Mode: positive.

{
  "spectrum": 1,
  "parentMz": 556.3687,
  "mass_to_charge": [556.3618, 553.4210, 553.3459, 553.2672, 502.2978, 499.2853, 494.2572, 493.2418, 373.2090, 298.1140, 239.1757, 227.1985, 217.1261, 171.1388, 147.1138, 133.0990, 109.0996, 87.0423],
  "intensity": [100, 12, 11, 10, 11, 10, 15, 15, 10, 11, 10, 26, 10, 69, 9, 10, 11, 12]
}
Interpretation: No annotation. It comes off at 330 s.

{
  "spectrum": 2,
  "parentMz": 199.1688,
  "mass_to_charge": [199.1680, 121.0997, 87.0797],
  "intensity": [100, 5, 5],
  "annotation": ["precursor", "", "C5H11O+"]
}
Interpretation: The ion is C12H23O2+. This scan alone may not settle the call. It comes off at 332 s.
Possible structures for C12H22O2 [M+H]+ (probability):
  CC(C)OC1CCC2CCCC21CO: 0.07
  5-(6-methylheptan-2-yl)oxolan-2-one, CC(C)CCCC(C)C1CCC(=O)O1: 0.03
  6-(dimethoxymethyl)-1,5,5-trimethylcyclohexene, COC(OC)C1C(C)=CCCC1(C)C: 0.03
  something else: 0.87

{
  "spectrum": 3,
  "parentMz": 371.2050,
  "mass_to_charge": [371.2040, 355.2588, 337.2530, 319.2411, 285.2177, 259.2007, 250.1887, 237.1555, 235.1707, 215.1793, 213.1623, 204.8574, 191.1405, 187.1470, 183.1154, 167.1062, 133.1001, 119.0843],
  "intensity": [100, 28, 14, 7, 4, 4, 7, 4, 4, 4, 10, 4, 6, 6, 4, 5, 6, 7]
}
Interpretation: Neutral losses: C6H12O6 to 191.1405. Low-mass fragments fit 133.1001 C10H13+. It comes off at 326 s.

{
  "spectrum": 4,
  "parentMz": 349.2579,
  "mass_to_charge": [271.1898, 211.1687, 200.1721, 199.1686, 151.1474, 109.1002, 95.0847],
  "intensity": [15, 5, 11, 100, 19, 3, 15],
  "annotation": ["C15H27O4+", "", "", "C12H23O2+ from *CCOC(=O)CCCCCCCCC", "C11H19+", "", "C7H11+"]
}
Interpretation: [M+H]+ of C18H36O6, probably 2-[2-[2-(2-hydroxyethoxy)ethoxy]ethoxy]ethyl decanoate, CCCCCCCCCC(=O)OCCOCCOCCOCCO. Class: Fatty Acyls. It comes off at 334 s.
Possible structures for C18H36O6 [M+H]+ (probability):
  2-[2-[2-(2-hydroxyethoxy)ethoxy]ethoxy]ethyl decanoate, CCCCCCCCCC(=O)OCCOCCOCCOCCO: 0.71
  something else: 0.29

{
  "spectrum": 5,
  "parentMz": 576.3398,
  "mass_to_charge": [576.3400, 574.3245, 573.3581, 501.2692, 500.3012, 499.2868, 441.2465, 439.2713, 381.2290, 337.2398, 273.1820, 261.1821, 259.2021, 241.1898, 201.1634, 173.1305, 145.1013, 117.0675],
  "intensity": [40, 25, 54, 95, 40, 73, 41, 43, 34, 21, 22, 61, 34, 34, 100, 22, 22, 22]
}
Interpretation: Low-mass fragments fit 145.1013 C11H13+. It comes off at 331 s.

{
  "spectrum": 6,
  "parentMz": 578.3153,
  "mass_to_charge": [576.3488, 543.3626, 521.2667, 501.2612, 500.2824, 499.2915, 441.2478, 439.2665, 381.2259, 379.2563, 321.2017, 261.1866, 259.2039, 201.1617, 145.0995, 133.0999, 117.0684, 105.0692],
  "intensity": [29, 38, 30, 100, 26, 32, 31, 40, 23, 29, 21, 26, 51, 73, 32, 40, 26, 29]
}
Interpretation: Ion formula probably C27H48NO12+. This scan alone may not settle the call. It comes off at 330 s.

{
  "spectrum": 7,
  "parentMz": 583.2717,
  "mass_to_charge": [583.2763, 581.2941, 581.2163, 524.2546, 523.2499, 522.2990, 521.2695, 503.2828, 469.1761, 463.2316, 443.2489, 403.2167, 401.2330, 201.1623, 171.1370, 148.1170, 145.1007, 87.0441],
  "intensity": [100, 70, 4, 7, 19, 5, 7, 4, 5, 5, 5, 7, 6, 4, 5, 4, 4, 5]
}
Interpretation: Neutral losses: C2H4O2 to 523.2499. Low-mass fragments fit 145.1007 C11H13+, 87.0441 C4H7O2+. It comes off at 328 s.

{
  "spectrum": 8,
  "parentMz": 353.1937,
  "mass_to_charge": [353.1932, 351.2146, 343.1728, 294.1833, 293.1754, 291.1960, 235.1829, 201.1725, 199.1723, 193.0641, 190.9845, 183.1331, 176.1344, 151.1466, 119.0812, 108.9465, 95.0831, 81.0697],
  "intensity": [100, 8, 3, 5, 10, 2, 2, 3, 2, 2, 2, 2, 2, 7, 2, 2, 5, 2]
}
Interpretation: Ion formula probably C17H30NaO6+. It comes off at 333 s.

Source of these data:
Species: Homo sapiens
Acquired on: maXis
Study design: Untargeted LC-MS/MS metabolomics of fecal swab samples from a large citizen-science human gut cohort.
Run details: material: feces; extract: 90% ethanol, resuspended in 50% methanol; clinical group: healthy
Dataset: AmericanGut3K dataset
